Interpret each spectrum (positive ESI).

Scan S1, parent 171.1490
171.1491	999	precursor
89.0709	565	C3H9N2O+
72.0444	281	C3H6NO+
83.0855	49	C6H11+
125.0729	38
119.0891	34
70.9869	30
55.0548	26	C4H7+
What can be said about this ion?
C9H19N2O+; most likely C9H18N2O as [M+H]+. No structure assigned. Estimated probability 0.89. Retention 16.5 min.
Structure candidates for C9H18N2O [M+H]+, most likely first: 28% 3-Cyclohexyl-1,1-dimethylurea, CN(C)C(=O)NC1CCCCC1; 72% other

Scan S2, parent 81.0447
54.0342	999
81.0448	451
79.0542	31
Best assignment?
Formula candidates: C4H5N2+ (score 0.85, explains 74%). The first would be C4H4N2 as [M+H]+. Precursor loses HCN to 54.0342. Small ions: 54.0342 C3H4N+. Retention 16.6 min.

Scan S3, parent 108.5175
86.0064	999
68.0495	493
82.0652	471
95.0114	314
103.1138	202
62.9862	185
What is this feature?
Unassigned. Retention 16.6 min.

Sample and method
Species: Homo sapiens
Preparation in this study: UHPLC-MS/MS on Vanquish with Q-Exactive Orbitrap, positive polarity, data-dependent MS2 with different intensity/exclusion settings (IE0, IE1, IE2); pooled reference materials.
Material: stool
Method: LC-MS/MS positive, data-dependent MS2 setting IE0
Treatment: vegan diet
Extract: wet
Data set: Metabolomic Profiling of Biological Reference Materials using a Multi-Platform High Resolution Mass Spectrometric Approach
Keywords: Metabolomics, Biofluid
Repository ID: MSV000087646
